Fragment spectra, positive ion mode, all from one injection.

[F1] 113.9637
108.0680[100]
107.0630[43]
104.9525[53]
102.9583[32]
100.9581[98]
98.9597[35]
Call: Reads as inorganic or metal-containing ion. A better scan would help confirm this. Retention time: 12.5 min.

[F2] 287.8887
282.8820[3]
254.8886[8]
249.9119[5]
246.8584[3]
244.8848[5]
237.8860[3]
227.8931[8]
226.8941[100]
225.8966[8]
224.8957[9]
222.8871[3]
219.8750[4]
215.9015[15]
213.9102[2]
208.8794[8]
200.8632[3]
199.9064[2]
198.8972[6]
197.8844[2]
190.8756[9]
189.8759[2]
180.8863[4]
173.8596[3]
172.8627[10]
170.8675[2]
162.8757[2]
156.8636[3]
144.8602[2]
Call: Reads as inorganic or metal-containing ion. Retention time: 12.5 min.

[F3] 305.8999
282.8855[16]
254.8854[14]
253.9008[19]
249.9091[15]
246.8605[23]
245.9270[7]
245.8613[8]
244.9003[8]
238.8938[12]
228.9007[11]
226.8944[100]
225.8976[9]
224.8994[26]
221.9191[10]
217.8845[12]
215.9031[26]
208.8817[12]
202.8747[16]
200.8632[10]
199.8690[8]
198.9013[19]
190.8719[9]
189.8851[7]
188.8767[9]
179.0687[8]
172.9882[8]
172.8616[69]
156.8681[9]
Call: Reads as inorganic or metal-containing ion. Retention time: 12.5 min.

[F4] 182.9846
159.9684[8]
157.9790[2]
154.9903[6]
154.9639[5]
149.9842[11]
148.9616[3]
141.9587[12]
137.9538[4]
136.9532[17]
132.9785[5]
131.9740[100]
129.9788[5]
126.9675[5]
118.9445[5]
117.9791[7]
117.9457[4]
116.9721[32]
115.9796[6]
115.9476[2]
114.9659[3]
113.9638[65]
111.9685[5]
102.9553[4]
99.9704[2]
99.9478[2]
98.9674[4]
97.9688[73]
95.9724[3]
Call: Reads as inorganic or metal-containing ion. Retention time: 12.5 min.

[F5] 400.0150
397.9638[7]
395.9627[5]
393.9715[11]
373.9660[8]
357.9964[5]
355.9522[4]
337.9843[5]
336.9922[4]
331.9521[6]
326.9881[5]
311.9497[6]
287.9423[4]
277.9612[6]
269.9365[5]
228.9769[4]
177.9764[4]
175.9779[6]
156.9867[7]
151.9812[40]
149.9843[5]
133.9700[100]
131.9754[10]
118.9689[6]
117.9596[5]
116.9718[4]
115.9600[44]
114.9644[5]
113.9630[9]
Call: Reads as inorganic or metal-containing ion. Retention time: 12.8 min.

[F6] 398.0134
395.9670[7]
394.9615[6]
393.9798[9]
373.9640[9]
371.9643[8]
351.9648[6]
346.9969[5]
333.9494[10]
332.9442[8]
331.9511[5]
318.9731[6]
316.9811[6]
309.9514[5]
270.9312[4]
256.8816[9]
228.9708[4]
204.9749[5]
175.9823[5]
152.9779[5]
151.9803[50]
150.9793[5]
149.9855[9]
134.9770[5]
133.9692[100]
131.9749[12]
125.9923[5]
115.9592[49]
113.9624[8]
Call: Reads as inorganic or metal-containing ion. Retention time: 12.8 min.

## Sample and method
Organism: Atta texana
Instrument: maXis
Material: fungus garden
Setting: fungus garden layer A
Method: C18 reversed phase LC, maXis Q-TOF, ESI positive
Extract: dichloromethane-methanol (2:1)
Study: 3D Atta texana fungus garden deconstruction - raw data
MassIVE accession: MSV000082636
